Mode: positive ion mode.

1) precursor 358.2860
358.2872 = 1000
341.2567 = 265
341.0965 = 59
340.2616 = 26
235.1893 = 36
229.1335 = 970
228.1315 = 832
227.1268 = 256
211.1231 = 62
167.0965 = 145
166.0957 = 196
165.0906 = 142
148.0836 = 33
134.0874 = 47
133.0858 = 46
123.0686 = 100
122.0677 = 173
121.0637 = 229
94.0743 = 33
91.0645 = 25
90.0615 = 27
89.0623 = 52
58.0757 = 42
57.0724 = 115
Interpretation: Tentative composition C20H38NO4+. What was isolated is the M+2 isotope of that ion. Observed at 1.2 min.

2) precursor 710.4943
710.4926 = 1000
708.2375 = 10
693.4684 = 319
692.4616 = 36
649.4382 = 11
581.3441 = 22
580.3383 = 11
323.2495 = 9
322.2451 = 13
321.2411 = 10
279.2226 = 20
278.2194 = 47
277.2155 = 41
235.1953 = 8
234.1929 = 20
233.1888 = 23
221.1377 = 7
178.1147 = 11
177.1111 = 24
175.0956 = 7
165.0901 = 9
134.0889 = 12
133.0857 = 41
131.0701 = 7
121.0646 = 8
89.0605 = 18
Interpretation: Tentative composition C36H70NO12+. What was isolated is the M+2 isotope of that ion. Observed at 1.0 min.

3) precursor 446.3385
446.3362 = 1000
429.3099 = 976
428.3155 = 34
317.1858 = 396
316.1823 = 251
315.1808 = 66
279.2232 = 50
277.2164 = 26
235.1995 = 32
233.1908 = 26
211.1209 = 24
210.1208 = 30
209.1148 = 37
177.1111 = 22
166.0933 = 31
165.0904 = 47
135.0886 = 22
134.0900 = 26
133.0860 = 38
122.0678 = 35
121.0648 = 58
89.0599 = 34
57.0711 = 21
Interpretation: Formula candidates: C26H44N3O3+ (65% of fragment height). Observed at 1.1 min.

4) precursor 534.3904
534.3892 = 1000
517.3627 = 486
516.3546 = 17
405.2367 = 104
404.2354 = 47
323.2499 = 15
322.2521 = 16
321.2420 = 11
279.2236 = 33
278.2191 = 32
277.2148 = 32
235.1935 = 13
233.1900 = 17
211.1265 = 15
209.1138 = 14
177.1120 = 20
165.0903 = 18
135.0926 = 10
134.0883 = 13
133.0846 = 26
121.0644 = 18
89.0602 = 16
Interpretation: Tentative composition C28H54NO8+. What was isolated is the M+2 isotope of that ion. Observed at 1.3 min.

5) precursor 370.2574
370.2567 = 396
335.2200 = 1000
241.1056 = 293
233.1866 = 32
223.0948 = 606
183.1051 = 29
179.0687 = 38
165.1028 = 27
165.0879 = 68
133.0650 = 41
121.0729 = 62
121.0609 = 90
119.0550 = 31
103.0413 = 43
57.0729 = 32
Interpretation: Tentative composition C20H36NO5+. Observed at 1.1 min.
Fragment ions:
- 133.0650 = C9H9O+
- 241.1056 = C12H17O5+ (loss of C8H19N)
- 335.2200 = C20H31O4+ (loss of H2O + NH3)
- 370.2567 = precursor

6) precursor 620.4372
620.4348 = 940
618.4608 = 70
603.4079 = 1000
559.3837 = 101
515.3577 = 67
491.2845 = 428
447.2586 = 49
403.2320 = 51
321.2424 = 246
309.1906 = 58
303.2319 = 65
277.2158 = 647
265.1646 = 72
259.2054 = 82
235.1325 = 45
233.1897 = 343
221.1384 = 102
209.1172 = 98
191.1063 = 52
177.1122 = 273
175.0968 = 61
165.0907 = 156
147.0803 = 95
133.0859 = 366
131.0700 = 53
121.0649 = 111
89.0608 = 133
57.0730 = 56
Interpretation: [M+NH4]+ of C32H58O10; best candidate, uncertain: Igepal CA, CC(C)(C)CC(C)(C)c1ccc(OCCOCCOCCOCCOCCOCCOCCOCCOCCO)cc1. Observed at 1.1 min.
Fragment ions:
- 89.0608 = C4H9O2+
- 121.0649 = C8H9O+
- 131.0700 = C6H11O3+
- 133.0859 = C6H13O3+
- 147.0803 = C10H11O+
- 165.0907 = C10H13O2+
- 175.0968 = C8H15O4+
- 177.1122 = C8H17O4+
- 191.1063 = C12H15O2+
- 209.1172 = C12H17O3+
- 221.1384 = C10H21O5+
- 233.1897 = C16H25O+
- 235.1325 = C14H19O3+
- 259.2054 = C18H27O+
- 265.1646 = C12H25O6+
- 277.2158 = C18H29O2+
- 303.2319 = C20H31O2+
- 309.1906 = C14H29O7+
- 321.2424 = C20H33O3+
- 403.2320 = C20H35O8+
- 447.2586 = C22H39O9+ (loss of C10H23NO)
- 491.2845 = C24H43O10+ (loss of C8H19N)
- 515.3577 = C28H51O8+ (loss of C4H11NO2)
- 559.3837 = C30H55O9+ (loss of C2H7NO)
- 603.4079 = C32H59O10+ (loss of NH3)
- 620.4348 = precursor
Candidates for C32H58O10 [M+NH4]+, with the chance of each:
- 0.55 Igepal CA, CC(C)(C)CC(C)(C)c1ccc(OCCOCCOCCOCCOCCOCCOCCOCCOCCO)cc1
- 0.13 CCCCCCCCc1ccc(OCCOCCOCCOCCOCCOCCOCCOCCOCCO)cc1
- 0.32 something else

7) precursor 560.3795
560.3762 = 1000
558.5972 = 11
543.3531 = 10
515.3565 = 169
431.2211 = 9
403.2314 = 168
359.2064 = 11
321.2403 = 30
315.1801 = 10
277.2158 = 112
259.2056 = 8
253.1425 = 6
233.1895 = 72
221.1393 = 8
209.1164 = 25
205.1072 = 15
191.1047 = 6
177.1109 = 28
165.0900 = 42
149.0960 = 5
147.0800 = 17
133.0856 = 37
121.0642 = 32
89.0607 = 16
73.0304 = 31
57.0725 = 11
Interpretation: C29H54NO9+; most likely C29H50O9 as [M+NH4]+. No structure assigned. Observed at 1.3 min.
Fragment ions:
- 89.0607 = C4H9O2+
- 121.0642 = C8H9O+
- 133.0856 = C6H13O3+
- 147.0800 = C10H11O+
- 165.0900 = C10H13O2+
- 205.1072 = C9H17O5+
- 209.1164 = C12H17O3+
- 221.1393 = C10H21O5+
- 233.1895 = C16H25O+
- 259.2056 = C18H27O+
- 277.2158 = C18H29O2+
- 315.1801 = C16H27O6+
- 321.2403 = C20H33O3+
- 359.2064 = C18H31O7+
- 403.2314 = C20H35O8+ (loss of C9H19NO)
- 515.3565 = C28H51O8+ (loss of CH3NO)
- 543.3531 = C29H51O9+ (loss of NH3)
- 560.3762 = precursor
Candidates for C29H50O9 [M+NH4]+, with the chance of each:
- 0.12 CC(C)(C)CC(C)(C)c1ccc(OCCOCCOCCOCCOCCOCCOCCOC=O)cc1 (in silico)
- 0.88 something else

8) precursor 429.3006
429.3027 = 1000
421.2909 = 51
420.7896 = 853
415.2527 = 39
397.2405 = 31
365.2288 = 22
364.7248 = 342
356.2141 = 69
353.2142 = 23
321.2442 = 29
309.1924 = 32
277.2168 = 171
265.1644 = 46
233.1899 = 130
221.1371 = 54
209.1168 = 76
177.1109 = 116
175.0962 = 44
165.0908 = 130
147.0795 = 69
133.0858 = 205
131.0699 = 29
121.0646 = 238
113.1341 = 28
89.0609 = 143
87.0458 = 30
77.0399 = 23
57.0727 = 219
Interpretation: Tentative composition C27H41O4+. This spectrum alone may not be enough to confirm it. Observed at 1.0 min.

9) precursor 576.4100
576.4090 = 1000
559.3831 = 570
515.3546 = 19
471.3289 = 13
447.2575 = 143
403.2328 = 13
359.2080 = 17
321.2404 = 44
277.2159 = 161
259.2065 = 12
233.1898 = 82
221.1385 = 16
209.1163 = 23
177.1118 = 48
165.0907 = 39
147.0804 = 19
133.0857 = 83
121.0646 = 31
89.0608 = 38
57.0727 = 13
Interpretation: [M+NH4]+ of C30H54O9, probably Anapoe-X-114, CC(C)(C)CC(C)(C)c1ccc(OCCOCCOCCOCCOCCOCCOCCOCCO)cc1. Class: Benzene and substituted derivatives. Observed at 1.3 min.
Fragment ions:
- 89.0608 = C4H9O2+ (piece *CCOCCO)
- 121.0646 = C8H9O+
- 133.0857 = C6H13O3+ (piece *CCOCCOCCO)
- 165.0907 = C10H13O2+
- 177.1118 = C8H17O4+ (piece *CCOCCOCCOCCO)
- 209.1163 = C12H17O3+
- 233.1898 = C16H25O+ (piece *CCOc1ccc(C(C)(C)CC(C)(C)C)cc1)
- 277.2159 = C18H29O2+ (piece *CCOCCOc1ccc(C(C)(C)CC(C)(C)C)cc1)
- 447.2575 = C22H39O9+ (piece *c1ccc(OCCOCCOCCOCCOCCOCCOCCOCCO)cc1)
- 559.3831 = C30H55O9+ (loss of NH3)
- 576.4090 = precursor
Candidates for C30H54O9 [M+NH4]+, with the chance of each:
- 0.73 Anapoe-X-114, CC(C)(C)CC(C)(C)c1ccc(OCCOCCOCCOCCOCCOCCOCCOCCO)cc1
- 0.04 CCCCCCCCc1ccc(OCCOCCOCCOCCOCCOCCOCCOCCO)cc1
- 0.23 something else

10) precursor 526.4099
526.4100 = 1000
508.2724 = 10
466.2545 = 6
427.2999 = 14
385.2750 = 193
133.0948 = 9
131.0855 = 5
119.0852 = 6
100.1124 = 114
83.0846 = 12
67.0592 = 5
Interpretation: Fragments with one fitting formula: 100.1124 C6H14N+, 83.0846 C6H11+. Observed at 1.3 min.

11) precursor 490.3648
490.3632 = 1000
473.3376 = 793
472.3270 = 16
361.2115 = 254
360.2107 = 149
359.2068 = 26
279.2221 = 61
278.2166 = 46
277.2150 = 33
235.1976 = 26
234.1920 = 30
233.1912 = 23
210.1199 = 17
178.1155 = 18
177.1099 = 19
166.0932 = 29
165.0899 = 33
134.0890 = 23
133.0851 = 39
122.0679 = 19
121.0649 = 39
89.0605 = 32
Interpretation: Tentative composition C26H50NO7+. What was isolated is the M+2 isotope of that ion. Observed at 1.1 min.

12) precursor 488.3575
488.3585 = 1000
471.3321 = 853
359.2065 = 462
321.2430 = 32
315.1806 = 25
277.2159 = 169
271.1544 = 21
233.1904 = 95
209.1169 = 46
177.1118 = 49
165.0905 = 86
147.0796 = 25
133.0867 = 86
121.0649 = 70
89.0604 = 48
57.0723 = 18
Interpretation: [M+NH4]+ of C26H46O7; a weak lead is CC(C)(C)CC(C)(C)c1ccc(OCCOCCOCCOCCOCCOCCO)cc1 or something close to it. Observed at 1.0 min.
Fragment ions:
- 121.0649 = C8H9O+
- 165.0905 = C10H13O2+
- 209.1169 = C12H17O3+
- 233.1904 = C16H25O+
- 359.2065 = C18H31O7+ (loss of C8H19N)
- 471.3321 = C26H47O7+ (loss of NH3)
- 488.3585 = precursor
Candidates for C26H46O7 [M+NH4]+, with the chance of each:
- 0.46 CC(C)(C)CC(C)(C)c1ccc(OCCOCCOCCOCCOCCOCCO)cc1
- 0.54 something else

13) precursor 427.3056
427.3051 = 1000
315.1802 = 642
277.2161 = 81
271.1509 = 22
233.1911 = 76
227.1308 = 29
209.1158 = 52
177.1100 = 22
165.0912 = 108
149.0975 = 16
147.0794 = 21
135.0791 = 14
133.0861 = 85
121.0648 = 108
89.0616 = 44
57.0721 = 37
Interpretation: [M+H]+ of C24H42O6; best candidate, uncertain: CC(C)(C)CC(C)(C)c1ccc(OCCOCCOCCOCCOCCO)cc1. Observed at 1.2 min.
Fragment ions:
- 121.0648 = C8H9O+
- 165.0912 = C10H13O2+
- 233.1911 = C16H25O+ (loss of C8H18O5)
- 277.2161 = C18H29O2+ (loss of C6H14O4)
- 315.1802 = C16H27O6+ (loss of C8H16)
- 427.3051 = precursor
Candidates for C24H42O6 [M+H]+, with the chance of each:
- 0.68 CC(C)(C)CC(C)(C)c1ccc(OCCOCCOCCOCCOCCO)cc1
- 0.07 CCCCCC(C)(C)c1ccc(OCCOCCOCCOCCOCCO)cc1
- 0.25 something else

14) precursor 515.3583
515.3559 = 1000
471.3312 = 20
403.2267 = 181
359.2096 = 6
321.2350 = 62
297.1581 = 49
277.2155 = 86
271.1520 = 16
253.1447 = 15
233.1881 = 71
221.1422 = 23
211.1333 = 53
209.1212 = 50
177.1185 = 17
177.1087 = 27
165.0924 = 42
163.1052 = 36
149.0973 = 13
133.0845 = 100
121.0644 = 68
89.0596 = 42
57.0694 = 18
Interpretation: Tentative composition C28H51O8+. This ion alone may not settle the call. Observed at 1.0 min.

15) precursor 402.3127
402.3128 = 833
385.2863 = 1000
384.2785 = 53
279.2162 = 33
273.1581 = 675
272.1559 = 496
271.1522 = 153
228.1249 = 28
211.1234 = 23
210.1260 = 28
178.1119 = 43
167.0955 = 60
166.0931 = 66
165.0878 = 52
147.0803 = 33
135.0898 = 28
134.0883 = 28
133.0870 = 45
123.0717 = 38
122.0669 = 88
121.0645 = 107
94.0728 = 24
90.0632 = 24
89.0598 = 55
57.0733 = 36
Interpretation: Tentative composition C24H40N3O2+. Observed at 1.3 min.
Fragment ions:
- 121.0645 = C8H9O+
- 273.1581 = C16H21N2O2+ (loss of C8H19N)
- 385.2863 = C24H37N2O2+ (loss of NH3)
- 402.3128 = precursor

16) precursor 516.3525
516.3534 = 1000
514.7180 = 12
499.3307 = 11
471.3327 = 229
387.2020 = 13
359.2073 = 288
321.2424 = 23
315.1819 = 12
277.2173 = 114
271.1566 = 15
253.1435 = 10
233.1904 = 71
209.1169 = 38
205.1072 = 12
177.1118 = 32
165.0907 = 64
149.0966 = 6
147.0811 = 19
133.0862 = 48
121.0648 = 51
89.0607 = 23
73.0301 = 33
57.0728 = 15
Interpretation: Tentative composition C27H50NO8+. Observed at 1.3 min.
Fragment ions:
- 121.0648 = C8H9O+
- 147.0811 = C10H11O+
- 165.0907 = C10H13O2+
- 205.1072 = C9H17O5+
- 209.1169 = C12H17O3+
- 233.1904 = C16H25O+
- 277.2173 = C18H29O2+
- 315.1819 = C16H27O6+
- 321.2424 = C20H33O3+ (loss of C7H17NO5)
- 359.2073 = C18H31O7+ (loss of C9H19NO)
- 387.2020 = C19H31O8+ (loss of C8H19N)
- 471.3327 = C26H47O7+ (loss of CH3NO)
- 516.3534 = precursor
Candidates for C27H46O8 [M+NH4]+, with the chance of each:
- 0.17 CC(C)(C)CC(C)(C)c1ccc(OCCOCCOCCOCCOCCOCCOC=O)cc1 (in silico)
- 0.83 something else

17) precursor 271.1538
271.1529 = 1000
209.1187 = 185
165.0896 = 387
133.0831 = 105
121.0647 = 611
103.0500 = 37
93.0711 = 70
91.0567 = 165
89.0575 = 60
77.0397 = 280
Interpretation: Tentative composition C14H23O5+. A better scan would help confirm this. Observed at 1.2 min.

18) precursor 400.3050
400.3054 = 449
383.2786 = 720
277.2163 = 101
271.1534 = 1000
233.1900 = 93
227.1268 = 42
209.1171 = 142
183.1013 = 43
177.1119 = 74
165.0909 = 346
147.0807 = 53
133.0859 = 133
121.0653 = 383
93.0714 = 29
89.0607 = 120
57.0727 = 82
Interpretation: [M+NH4]+ of C22H38O5; a weak lead is Triton X-45(n=4), CC(C)(C)CC(C)(C)c1ccc(OCCOCCOCCOCCO)cc1 or something close to it. Observed at 1.3 min.
Fragment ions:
- 121.0653 = C8H9O+
- 147.0807 = C10H11O+
- 165.0909 = C10H13O2+
- 183.1013 = C10H15O3+
- 209.1171 = C12H17O3+ (loss of C10H25NO2)
- 227.1268 = C12H19O4+ (loss of C10H23NO)
- 271.1534 = C14H23O5+ (loss of C8H19N)
- 383.2786 = C22H39O5+ (loss of NH3)
- 400.3054 = precursor
Candidates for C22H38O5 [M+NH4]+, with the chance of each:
- 0.40 Triton X-45(n=4), CC(C)(C)CC(C)(C)c1ccc(OCCOCCOCCOCCO)cc1
- 0.03 CCCCCC(C)(C)c1ccc(OCCOCCOCCOCCO)cc1
- 0.57 something else

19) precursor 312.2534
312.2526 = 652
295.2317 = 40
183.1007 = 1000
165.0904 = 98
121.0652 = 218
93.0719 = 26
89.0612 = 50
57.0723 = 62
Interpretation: [M+NH4]+ of C18H30O3, probably NP-40, CC(C)(C)CC(C)(C)c1ccc(OCCOCCO)cc1. Observed at 1.4 min.
Fragment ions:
- 121.0652 = C8H9O+ (loss of C10H25NO2)
- 165.0904 = C10H13O2+ (loss of C8H21NO)
- 183.1007 = C10H15O3+ (piece *c1ccc(OCCOCCO)cc1)
- 312.2526 = precursor
Candidates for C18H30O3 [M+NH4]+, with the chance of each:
- 0.75 NP-40, CC(C)(C)CC(C)(C)c1ccc(OCCOCCO)cc1
- 0.25 something else

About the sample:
Source: Rattus norvegicus
Sample: method: positive mode; material: isolated skeletal muscle mitochondria (gastrocnemius); treatment: rest (no exercise); strain: low capacity runner (LCR)
Project: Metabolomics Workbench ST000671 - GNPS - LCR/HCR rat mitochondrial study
